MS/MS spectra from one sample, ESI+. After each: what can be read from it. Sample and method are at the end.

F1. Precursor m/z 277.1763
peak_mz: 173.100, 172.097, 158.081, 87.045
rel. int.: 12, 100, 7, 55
ion: -, C8H14NO3+, C7H12NO3+, C4H7O2+
Assignment: Best ion formula, uncertain: C12H25N2O5+. (p = 0.90). Retention 286 s.

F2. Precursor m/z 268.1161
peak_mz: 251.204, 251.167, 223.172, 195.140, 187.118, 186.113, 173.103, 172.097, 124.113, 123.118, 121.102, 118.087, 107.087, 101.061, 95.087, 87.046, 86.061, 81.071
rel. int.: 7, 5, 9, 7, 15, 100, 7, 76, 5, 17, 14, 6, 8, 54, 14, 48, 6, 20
ion: -, -, -, -, -, C9H16NO3+, -, C8H14NO3+, C8H14N+, -, C9H13+, C5H12NO2+, C8H11+, -, C7H11+, -, C4H8NO+, -
Assignment: Best ion formula, uncertain: C11H19NNaO5+. Another ion of the same compound would help confirm this. (p = 0.69). Retention 272 s.

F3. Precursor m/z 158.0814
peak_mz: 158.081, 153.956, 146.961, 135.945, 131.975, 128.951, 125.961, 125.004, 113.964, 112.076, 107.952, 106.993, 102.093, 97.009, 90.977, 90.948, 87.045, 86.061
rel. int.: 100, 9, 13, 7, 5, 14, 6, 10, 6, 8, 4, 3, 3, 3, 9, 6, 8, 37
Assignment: Reads as inorganic or metal-containing ion. This scan alone may not settle the call. (p = 0.78). Retention 277 s.

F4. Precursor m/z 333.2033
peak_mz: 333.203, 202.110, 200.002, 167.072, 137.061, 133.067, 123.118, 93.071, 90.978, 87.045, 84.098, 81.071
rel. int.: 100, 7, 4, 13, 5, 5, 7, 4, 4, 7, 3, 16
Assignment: Composition C18H30NaO4+; not identified further. Another ion of the same compound would help confirm this. Retention 277 s.

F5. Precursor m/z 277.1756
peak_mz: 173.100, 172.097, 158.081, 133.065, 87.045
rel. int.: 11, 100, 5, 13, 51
ion: -, C8H14NO3+, C7H12NO3+, C9H9O+, C4H7O2+
Assignment: Best ion formula, uncertain: C12H25N2O5+. (p = 0.90). Retention 280 s.

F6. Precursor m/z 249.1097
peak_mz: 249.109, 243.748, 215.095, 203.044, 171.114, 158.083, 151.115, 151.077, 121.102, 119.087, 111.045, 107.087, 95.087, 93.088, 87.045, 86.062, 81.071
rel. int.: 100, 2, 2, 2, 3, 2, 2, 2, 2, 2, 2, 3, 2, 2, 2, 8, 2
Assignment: Best ion formula, uncertain: C12H18NaO4+. This scan alone may not settle the call. Retention 289 s.

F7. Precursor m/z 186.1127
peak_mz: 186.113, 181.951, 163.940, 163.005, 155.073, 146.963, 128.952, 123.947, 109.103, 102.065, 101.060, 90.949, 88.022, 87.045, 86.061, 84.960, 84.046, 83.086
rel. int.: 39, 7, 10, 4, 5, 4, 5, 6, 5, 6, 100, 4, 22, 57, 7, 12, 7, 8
ion: C9H16NO3+ (precursor), -, -, -, -, -, -, -, -, -, C5H9O2+, -, -, C4H7O2+, -, -, -, C6H11+
Assignment: Best ion formula, uncertain: C9H16NO3+. (p = 0.78). Retention 272 s.

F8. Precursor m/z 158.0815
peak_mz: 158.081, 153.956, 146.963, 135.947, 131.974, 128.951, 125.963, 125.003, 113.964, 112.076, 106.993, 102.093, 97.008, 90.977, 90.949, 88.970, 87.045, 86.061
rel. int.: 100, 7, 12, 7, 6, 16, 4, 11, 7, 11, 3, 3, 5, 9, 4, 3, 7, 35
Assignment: Composition C7H12NO3+; not identified further. Another ion of the same compound would help confirm this. Retention 271 s.

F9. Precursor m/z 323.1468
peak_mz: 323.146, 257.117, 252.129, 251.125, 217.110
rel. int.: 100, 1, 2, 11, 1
ion: C15H24NaO6+ (precursor), -, -, C12H20NaO4+, -
Assignment: Best ion formula, uncertain: C15H24NaO6+. This scan alone may not settle the call. (p = 0.73). Retention 279 s.

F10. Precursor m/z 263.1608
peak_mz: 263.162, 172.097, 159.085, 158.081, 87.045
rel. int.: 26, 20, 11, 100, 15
ion: C11H23N2O5+ (precursor), C8H14NO3+, -, C7H12NO3+, C4H7O2+
Assignment: Best ion formula, uncertain: C11H23N2O5+. This scan alone may not settle the call. (p = 0.78). Retention 282 s.

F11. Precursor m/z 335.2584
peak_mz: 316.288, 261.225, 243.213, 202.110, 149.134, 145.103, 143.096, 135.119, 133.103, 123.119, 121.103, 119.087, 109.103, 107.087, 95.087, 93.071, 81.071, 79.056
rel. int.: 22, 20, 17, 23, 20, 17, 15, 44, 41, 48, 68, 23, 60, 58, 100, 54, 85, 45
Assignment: Low-mass fragments fit 81.071 C6H9+. Formula: undetermined. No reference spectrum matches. Retention 273 s.

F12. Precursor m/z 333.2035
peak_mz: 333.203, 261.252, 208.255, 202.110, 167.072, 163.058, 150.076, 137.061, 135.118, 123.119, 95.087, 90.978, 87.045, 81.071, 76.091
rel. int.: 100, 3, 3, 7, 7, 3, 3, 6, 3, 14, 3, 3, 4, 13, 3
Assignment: Best ion formula, uncertain: C18H30NaO4+. This scan alone may not settle the call. Retention 283 s.

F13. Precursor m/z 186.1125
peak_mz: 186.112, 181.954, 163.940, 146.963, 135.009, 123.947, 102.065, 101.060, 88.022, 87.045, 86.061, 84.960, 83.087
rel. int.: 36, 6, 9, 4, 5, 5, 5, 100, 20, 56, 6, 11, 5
ion: C9H16NO3+ (precursor), -, -, -, -, -, -, C5H9O2+, -, C4H7O2+, -, -, -
Assignment: Best ion formula, uncertain: C9H16NO3+. (p = 0.78). Retention 282 s.

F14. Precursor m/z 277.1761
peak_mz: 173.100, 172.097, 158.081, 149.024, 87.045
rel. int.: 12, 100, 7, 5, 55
ion: -, C8H14NO3+, C7H12NO3+, C8H5O3+, C4H7O2+
Assignment: Best ion formula, uncertain: C12H25N2O5+. (p = 0.90). Retention 273 s.

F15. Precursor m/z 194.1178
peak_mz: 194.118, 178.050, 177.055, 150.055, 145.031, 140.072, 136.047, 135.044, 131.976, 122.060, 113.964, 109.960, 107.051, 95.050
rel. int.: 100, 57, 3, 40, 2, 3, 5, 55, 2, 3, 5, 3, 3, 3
ion: C11H16NO2+ (precursor), -, -, C8H8NO2+, -, -, -, C8H7O2+, -, C7H8NO+, -, -, -, C6H7O+
Assignment: Composition C11H16NO2+; not identified further. (p = 0.98). Retention 269 s.

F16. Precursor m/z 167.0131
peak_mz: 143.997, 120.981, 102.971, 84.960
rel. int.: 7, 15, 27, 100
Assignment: Reads as inorganic or metal-containing ion. (p = 0.80). Retention 276 s.

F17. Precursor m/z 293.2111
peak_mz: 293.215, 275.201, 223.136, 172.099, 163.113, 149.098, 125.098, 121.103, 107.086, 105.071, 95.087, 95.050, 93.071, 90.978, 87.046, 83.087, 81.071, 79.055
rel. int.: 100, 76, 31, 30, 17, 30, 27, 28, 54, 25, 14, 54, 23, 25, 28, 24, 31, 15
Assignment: Precursor loses H2O to 275.201. Ranked ion formulas (unconfirmed): C18H29O3+ (score 0.75, explains 30%). Under C18H29O3+: fragments: 275.201 C18H27O2+, 163.113 C11H15O+, 107.086 C8H11+, 105.071 C8H9+, 95.087 C7H11+, 95.050 C6H7O+, 93.071 C7H9+, 79.055 C6H7+. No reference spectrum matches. Retention 281 s.

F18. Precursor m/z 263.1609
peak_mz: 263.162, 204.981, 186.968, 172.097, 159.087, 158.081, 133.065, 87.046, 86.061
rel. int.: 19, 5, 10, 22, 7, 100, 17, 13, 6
ion: C11H23N2O5+ (precursor), -, -, C8H14NO3+, -, C7H12NO3+, C9H9O+, -, C4H8NO+
Assignment: Best ion formula, uncertain: C11H23N2O5+. This scan alone may not settle the call. (p = 0.78). Retention 274 s.

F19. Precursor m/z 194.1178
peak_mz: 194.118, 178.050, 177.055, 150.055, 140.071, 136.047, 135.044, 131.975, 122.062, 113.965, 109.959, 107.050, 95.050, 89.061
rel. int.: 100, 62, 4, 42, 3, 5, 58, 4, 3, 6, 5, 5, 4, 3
ion: C11H16NO2+ (precursor), -, -, C8H8NO2+, C7H10NO2+, -, C8H7O2+, -, -, -, -, C7H7O+, C6H7O+, -
Assignment: Composition C11H16NO2+; not identified further. (p = 0.98). Retention 275 s.

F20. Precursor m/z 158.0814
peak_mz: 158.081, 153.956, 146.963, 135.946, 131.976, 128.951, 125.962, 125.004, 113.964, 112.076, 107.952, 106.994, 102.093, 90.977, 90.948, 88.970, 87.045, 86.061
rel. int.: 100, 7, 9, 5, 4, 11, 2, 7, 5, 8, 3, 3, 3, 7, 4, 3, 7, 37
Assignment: Composition C7H12NO3+; not identified further. Another ion of the same compound would help confirm this. Retention 283 s.

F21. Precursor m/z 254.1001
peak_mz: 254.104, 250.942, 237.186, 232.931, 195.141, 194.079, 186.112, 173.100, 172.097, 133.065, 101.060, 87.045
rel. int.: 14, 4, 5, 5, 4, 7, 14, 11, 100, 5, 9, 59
ion: -, -, -, -, -, C8H13NNaO3+, C9H16NO3+, -, C8H14NO3+, C9H9O+, C5H9O2+, C4H7O2+
Assignment: Tentatively 2-[acetyl(2-acetyloxyethyl)amino]ethyl acetate, CC(=O)OCCN(CCOC(C)=O)C(C)=O (C10H17NO5, [M+Na]+). Class: Carboxylic acids and derivatives. (p = 0.63). Retention 275 s.
Possible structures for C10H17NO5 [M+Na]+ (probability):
2-[acetyl(2-acetyloxyethyl)amino]ethyl acetate, CC(=O)OCCN(CCOC(C)=O)C(C)=O, p=63%
something else, p=37%

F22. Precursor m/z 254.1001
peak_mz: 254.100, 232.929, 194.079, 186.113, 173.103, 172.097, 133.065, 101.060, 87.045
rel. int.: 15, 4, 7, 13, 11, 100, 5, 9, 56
ion: C10H17NNaO5+ (precursor), -, C8H13NNaO3+, C9H16NO3+, -, C8H14NO3+, C9H9O+, C5H9O2+, C4H7O2+
Assignment: Tentatively 2-[acetyl(2-acetyloxyethyl)amino]ethyl acetate, CC(=O)OCCN(CCOC(C)=O)C(C)=O (C10H17NO5, [M+Na]+). Class: Carboxylic acids and derivatives. (p = 0.63). Retention 282 s.
Possible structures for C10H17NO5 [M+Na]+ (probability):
2-[acetyl(2-acetyloxyethyl)amino]ethyl acetate, CC(=O)OCCN(CCOC(C)=O)C(C)=O, p=63%
something else, p=37%

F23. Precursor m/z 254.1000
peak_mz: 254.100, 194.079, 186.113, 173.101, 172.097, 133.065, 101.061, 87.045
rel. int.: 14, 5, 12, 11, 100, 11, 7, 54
ion: C10H17NNaO5+ (precursor), C8H13NNaO3+, C9H16NO3+, -, C8H14NO3+, C9H9O+, -, C4H7O2+
Assignment: Tentatively 2-[acetyl(2-acetyloxyethyl)amino]ethyl acetate, CC(=O)OCCN(CCOC(C)=O)C(C)=O (C10H17NO5, [M+Na]+). Class: Carboxylic acids and derivatives. (p = 0.63). Retention 287 s.
Possible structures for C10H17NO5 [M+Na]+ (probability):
2-[acetyl(2-acetyloxyethyl)amino]ethyl acetate, CC(=O)OCCN(CCOC(C)=O)C(C)=O, p=63%
something else, p=37%

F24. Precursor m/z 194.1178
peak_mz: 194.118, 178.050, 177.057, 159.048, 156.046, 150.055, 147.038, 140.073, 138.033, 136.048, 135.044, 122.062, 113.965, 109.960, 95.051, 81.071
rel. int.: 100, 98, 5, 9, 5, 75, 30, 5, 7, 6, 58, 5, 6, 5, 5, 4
ion: C11H16NO2+ (precursor), -, -, -, -, C8H8NO2+, -, -, -, -, C8H7O2+, -, -, -, -, -
Assignment: Best ion formula, uncertain: C11H16NO2+. (p = 0.81). Retention 288 s.

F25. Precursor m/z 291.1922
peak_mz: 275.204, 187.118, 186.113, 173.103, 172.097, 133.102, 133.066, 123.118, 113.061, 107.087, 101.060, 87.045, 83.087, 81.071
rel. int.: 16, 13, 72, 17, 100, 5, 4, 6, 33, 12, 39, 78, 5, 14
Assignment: Low-mass fragments fit 101.060 C5H9O2+, 87.045 C4H7O2+. Ranked ion formulas (unconfirmed): C13H27N2O5+ (score 0.14, explains 53%). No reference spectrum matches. Retention 275 s.

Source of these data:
Organism or sample type: Zea mays
Acquired on: Q-Exactive
This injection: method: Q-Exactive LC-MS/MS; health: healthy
Title: 3D-Maize I
MassIVE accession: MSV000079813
